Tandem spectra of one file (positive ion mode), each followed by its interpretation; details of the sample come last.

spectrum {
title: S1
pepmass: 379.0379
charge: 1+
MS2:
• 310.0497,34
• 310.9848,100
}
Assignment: Reads as inorganic or metal-containing ion. This scan alone may not settle the call. (p = 0.78). Observed at 1206 s. Collision energy 35.

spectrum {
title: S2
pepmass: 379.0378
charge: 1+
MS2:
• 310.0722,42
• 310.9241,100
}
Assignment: Reads as inorganic or metal-containing ion. (p = 0.80). Observed at 1197 s. Collision energy 35.

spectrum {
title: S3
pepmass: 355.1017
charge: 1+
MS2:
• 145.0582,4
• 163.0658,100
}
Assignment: The ion is C16H19O9+. This scan alone may not settle the call. Some main peaks are unassigned, so the spectrum may be mixed. Observed at 1102 s. Collision energy 35.

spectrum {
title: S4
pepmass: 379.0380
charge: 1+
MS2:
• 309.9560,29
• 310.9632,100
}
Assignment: Reads as inorganic or metal-containing ion. This scan alone may not settle the call. (p = 0.78). Observed at 1220 s. Collision energy 35.

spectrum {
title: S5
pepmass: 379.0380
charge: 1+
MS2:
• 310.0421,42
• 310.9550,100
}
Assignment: Reads as inorganic or metal-containing ion. This scan alone may not settle the call. (p = 0.78). Observed at 1212 s. Collision energy 35.

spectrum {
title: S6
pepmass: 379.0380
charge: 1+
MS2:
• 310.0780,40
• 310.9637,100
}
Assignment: Reads as inorganic or metal-containing ion. This scan alone may not settle the call. (p = 0.78). Observed at 1251 s. Collision energy 35.

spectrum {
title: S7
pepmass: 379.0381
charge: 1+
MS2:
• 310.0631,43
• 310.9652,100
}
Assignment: Reads as inorganic or metal-containing ion. This scan alone may not settle the call. (p = 0.78). Observed at 1224 s. Collision energy 35.

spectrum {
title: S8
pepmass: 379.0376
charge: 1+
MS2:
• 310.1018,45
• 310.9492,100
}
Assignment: Reads as inorganic or metal-containing ion. This scan alone may not settle the call. (p = 0.78). Observed at 1190 s. Collision energy 35.

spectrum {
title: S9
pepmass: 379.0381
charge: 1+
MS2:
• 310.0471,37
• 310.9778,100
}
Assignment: Reads as inorganic or metal-containing ion. This scan alone may not settle the call. (p = 0.78). Observed at 1208 s. Collision energy 35.

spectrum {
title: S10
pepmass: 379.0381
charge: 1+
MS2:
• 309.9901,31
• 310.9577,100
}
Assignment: Reads as inorganic or metal-containing ion. This scan alone may not settle the call. (p = 0.78). Observed at 1204 s. Collision energy 35.

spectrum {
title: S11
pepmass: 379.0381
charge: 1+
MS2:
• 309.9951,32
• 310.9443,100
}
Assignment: Reads as inorganic or metal-containing ion. This scan alone may not settle the call. (p = 0.78). Observed at 1210 s. Collision energy 35.

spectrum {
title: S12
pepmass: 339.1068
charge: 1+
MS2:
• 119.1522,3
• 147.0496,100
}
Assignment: Reads as siloxane background ion. This scan alone may not settle the call. (p = 0.93). Observed at 1104 s. Collision energy 35.

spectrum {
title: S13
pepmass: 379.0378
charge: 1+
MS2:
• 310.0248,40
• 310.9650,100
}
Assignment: Reads as inorganic or metal-containing ion. This scan alone may not settle the call. (p = 0.78). Observed at 1192 s. Collision energy 35.

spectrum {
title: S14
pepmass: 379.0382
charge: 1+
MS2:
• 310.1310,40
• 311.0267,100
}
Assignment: Reads as inorganic or metal-containing ion. This scan alone may not settle the call. (p = 0.78). Observed at 1249 s. Collision energy 35.

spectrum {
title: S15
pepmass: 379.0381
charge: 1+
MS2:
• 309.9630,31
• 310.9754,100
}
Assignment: Reads as inorganic or metal-containing ion. This scan alone may not settle the call. (p = 0.78). Observed at 1202 s. Collision energy 35.

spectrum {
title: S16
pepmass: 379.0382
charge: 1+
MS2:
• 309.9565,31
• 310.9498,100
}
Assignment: Reads as inorganic or metal-containing ion. This scan alone may not settle the call. (p = 0.78). Observed at 1188 s. Collision energy 35.

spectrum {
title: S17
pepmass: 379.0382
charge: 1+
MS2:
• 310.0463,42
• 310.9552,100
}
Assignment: Reads as inorganic or metal-containing ion. This scan alone may not settle the call. (p = 0.78). Observed at 1215 s. Collision energy 35.

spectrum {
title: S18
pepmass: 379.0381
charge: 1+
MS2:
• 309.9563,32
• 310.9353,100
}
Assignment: Reads as inorganic or metal-containing ion. This scan alone may not settle the call. (p = 0.78). Observed at 1195 s. Collision energy 35.

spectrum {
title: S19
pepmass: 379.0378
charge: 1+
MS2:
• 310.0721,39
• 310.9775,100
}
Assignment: Reads as inorganic or metal-containing ion. This scan alone may not settle the call. (p = 0.78). Observed at 1216 s. Collision energy 35.

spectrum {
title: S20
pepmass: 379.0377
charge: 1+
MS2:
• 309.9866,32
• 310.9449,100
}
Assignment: Reads as inorganic or metal-containing ion. This scan alone may not settle the call. (p = 0.78). Observed at 1200 s. Collision energy 35.

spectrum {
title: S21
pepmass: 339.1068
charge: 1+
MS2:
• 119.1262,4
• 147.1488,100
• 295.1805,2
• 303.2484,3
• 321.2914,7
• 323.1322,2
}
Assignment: Reads as siloxane background ion. This scan alone may not settle the call. (p = 0.93). Observed at 1107 s. Collision energy 35.

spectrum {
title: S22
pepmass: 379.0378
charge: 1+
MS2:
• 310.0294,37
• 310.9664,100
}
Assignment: Reads as inorganic or metal-containing ion. This scan alone may not settle the call. (p = 0.78). Observed at 1243 s. Collision energy 35.

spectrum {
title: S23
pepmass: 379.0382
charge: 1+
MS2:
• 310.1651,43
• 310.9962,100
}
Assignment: Reads as inorganic or metal-containing ion. This scan alone may not settle the call. (p = 0.78). Observed at 1246 s. Collision energy 35.

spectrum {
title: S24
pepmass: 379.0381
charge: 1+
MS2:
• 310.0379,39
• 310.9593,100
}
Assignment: Reads as inorganic or metal-containing ion. This scan alone may not settle the call. (p = 0.78). Observed at 1186 s. Collision energy 35.

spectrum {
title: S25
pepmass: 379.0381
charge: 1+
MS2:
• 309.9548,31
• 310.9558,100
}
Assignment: Reads as inorganic or metal-containing ion. This scan alone may not settle the call. (p = 0.78). Observed at 1193 s. Collision energy 35.

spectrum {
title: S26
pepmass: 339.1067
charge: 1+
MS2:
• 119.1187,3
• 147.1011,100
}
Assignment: Reads as siloxane background ion. This scan alone may not settle the call. (p = 0.93). Observed at 1102 s. Collision energy 35.

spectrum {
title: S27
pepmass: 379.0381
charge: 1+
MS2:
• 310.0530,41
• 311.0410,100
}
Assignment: Reads as inorganic or metal-containing ion. This scan alone may not settle the call. (p = 0.78). Observed at 1222 s. Collision energy 35.

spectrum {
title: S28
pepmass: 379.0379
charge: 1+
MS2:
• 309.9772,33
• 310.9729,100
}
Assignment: Reads as inorganic or metal-containing ion. This scan alone may not settle the call. (p = 0.78). Observed at 1247 s. Collision energy 35.

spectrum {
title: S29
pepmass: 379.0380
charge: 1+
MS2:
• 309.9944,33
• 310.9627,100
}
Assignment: Reads as inorganic or metal-containing ion. This scan alone may not settle the call. (p = 0.78). Observed at 1218 s. Collision energy 35.

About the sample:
Source given for the study: Brassica oleracea var. capitata
Mass spectrometer: LTQ-FT (Thermo Fisher Scientific)
Sample: cultivar: Hatukoi; organism: Brassica oleracea var. capitata; tissue: leaf
Study: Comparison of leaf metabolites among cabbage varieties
